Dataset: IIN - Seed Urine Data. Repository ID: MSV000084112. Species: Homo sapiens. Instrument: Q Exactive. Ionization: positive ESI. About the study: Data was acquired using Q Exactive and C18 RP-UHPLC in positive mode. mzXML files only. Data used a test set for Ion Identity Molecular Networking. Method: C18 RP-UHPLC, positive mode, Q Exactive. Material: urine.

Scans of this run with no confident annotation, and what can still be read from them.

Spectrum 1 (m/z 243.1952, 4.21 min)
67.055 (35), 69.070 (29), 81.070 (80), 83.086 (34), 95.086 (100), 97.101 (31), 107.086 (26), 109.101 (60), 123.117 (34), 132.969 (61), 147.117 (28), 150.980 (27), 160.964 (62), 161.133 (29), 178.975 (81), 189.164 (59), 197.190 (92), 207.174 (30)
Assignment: C14H27O3+; most likely C14H26O3 as [M+H]+. No structure assigned. Confidence 0.87.
Assigned peaks: 207.174 = C14H23O+ loss of 2 H2O; 197.190 = C13H25O+ loss of CH2O2; 189.164 = C14H21+ loss of 3 H2O; 161.133 = C12H17+ loss of C2H10O3; 147.117 = C11H15+ loss of C3H12O3; 123.117 = C9H15+ loss of C5H12O3; 109.101 = C8H13+ loss of C6H14O3; 107.086 = C8H11+ loss of C6H16O3; 97.101 = C7H13+ loss of C7H14O3; 95.086 = C7H11+ loss of C7H16O3; 83.086 = C6H11+ loss of C8H16O3; 81.070 = C6H9+ loss of C8H18O3; 69.070 = C5H9+ loss of C9H18O3; 67.055 = C5H7+ loss of C9H20O3
Candidates for C14H26O3 [M+H]+, with the chance of each: 13-keto myristic acid, CC(=O)CCCCCCCCCCCC(=O)O: 0.11; other: 0.89

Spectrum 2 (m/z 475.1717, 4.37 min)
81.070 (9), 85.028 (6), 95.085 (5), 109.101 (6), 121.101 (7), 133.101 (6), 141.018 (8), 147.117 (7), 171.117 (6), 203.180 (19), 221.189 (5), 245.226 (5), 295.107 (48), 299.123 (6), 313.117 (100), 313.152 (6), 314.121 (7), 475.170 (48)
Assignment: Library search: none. Formula candidates: C23H27N2O9+ (score 0.16, explains 89%); C24H31N2O4S2+ (score 0.11, explains 97%). By mass alone: 171.117 C13H15+, 147.117 C11H15+, 133.101 C10H13+, 121.101 C9H13+, 109.101 C8H13+, 95.085 C7H11+, 85.028 C4H5O2+, 81.070 C6H9+.

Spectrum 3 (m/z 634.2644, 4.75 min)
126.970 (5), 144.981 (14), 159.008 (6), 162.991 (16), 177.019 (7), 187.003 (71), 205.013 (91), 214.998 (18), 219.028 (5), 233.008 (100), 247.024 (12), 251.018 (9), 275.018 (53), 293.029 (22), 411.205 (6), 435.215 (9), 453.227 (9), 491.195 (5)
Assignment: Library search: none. Formula candidates: C30H45NNaO10S+ (score 0.22, explains 100%).

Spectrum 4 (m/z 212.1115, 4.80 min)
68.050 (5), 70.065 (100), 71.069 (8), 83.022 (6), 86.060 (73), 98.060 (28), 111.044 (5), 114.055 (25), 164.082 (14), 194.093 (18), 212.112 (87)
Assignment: C10H15N2O3+; most likely C10H14N2O3 as [M+H]+. No structure assigned. Class: Carboxylic acids and derivatives. The selected precursor is its M+1 isotope peak. Confidence 0.78.

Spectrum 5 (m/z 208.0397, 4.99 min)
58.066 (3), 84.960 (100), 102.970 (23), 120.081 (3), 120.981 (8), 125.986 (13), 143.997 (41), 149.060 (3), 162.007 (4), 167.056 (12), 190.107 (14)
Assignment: Likely calcium adduct ion: CaC7H10N3O2+. Confidence 0.80.

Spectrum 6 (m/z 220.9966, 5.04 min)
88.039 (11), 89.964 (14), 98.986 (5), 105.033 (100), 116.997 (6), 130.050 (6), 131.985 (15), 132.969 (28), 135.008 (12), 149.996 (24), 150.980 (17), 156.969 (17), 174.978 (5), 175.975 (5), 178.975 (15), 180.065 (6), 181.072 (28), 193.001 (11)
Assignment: Likely iron adduct ion: FeC3H9N4O4+. A better scan would help confirm this. Confidence 0.82.

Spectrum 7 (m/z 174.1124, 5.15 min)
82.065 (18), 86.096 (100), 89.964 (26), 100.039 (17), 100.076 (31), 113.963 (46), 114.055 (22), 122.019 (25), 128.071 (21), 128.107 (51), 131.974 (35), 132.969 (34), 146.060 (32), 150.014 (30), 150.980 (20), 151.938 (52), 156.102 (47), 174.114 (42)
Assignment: C8H16NO3+; most likely C8H15NO3 as [M+H]+. No structure assigned. Class: Carboxylic acids and derivatives. Confidence 0.75.
Assigned peaks: 174.114 = C8H16NO3+ (precursor); 156.102 = C8H14NO2+ loss of H2O; 128.107 = C7H14NO+ loss of CH2O2; 128.071 = C6H10NO2+ loss of C2H6O; 114.055 = C5H8NO2+ loss of C3H8O; 100.076 = C5H10NO+ loss of C3H6O2; 100.039 = C4H6NO2+ loss of C4H10O; 86.096 = C5H12N+ loss of C3H4O3; 82.065 = C5H8N+ loss of C3H8O3
Candidates for C8H15NO3 [M+H]+, with the chance of each: N-acetyl-l-leucine, CC(=O)NC(CC(C)C)C(=O)O: 0.23; N-Acetyl-allo-isoleucine, CCC(C)C(NC(C)=O)C(=O)O: 0.07; N-acetyl-d-norleucine, CCCCC(NC(C)=O)C(=O)O: 0.05; other: 0.65

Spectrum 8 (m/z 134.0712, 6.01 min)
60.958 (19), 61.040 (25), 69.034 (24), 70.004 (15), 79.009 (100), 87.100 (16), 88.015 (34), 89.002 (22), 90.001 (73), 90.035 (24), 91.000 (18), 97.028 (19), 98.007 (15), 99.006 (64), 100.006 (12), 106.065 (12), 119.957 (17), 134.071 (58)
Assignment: Best ion formula, uncertain: C7H8N3+. The call may need more than this one scan. Some main peaks are unassigned, so the spectrum may be mixed.

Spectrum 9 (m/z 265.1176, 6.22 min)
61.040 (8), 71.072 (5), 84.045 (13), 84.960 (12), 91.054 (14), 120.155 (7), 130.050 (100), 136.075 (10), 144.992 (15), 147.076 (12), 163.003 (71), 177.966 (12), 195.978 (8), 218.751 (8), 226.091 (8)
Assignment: Likely Phenylacetylglutamine, NC(=O)CCC(NC(=O)Cc1ccccc1)C(=O)O (C13H16N2O4, [M+H]+). Class: Carboxylic acids and derivatives. Confidence 0.90.
Assigned peaks: 147.076 = C5H11N2O3+ (piece *NC(CCC(N)=O)C(=O)O); 136.075 = C8H10NO+ (piece *NC(=O)Cc1ccccc1); 130.050 = C5H8NO3+ (piece *C(CCC(N)=O)C(=O)O); 91.054 = C7H7+ benzyl/tropylium; 84.045 = C4H6NO+ loss of C9H11NO3
Candidates for C13H16N2O4 [M+H]+, with the chance of each: Phenylacetylglutamine, NC(=O)CCC(NC(=O)Cc1ccccc1)C(=O)O: 0.90; other: 0.10

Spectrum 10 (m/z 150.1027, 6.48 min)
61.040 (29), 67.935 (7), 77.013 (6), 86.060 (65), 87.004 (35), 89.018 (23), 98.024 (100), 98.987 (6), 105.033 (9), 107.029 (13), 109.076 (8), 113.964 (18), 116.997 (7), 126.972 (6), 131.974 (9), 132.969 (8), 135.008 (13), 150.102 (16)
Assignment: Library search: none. No formula scored well. By mass alone: 109.076 C6H9N2+.

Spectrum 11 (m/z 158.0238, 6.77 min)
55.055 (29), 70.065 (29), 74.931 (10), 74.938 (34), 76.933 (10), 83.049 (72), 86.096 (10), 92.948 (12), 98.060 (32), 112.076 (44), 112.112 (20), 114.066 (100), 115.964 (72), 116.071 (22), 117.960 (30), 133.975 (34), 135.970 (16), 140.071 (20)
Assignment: Reads as inorganic or metal-containing ion. A better scan would help confirm this. Confidence 0.78.

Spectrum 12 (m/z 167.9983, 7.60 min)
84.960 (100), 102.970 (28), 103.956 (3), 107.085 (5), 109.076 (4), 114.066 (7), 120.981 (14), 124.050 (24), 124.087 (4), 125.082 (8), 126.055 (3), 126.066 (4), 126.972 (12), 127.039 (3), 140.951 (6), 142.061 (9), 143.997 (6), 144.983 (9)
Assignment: Reads as inorganic or metal-containing ion. Confidence 0.80.

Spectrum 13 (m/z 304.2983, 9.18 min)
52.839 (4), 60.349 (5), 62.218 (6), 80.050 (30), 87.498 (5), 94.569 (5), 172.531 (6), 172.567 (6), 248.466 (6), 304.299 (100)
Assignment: The ion is C21H38N+. A better scan would help confirm this.

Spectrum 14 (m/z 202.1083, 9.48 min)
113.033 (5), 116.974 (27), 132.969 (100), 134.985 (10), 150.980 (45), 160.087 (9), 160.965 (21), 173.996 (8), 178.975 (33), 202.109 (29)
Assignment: The ion is C10H12N5+. A better scan would help confirm this. Some main peaks are unassigned, so the spectrum may be mixed.

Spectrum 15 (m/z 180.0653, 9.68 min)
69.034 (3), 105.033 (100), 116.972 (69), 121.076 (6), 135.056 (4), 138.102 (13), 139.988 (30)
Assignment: The ion is C9H10NO3+.

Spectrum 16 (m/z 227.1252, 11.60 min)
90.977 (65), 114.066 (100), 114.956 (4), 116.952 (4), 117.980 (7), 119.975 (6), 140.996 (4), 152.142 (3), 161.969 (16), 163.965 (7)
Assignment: Reads as inorganic or metal-containing ion. Confidence 0.80.

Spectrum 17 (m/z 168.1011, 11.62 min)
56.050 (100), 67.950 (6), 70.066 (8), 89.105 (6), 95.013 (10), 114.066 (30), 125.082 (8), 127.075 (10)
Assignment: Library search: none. Formula candidates: C9H14NO2+ (score 0.33, explains 60%). By mass alone: 125.082 C5H9N4+, 114.066 C4H8N3O+, 95.013 C5H3O2+, 70.066 C4H8N+, 56.050 C3H6N+.
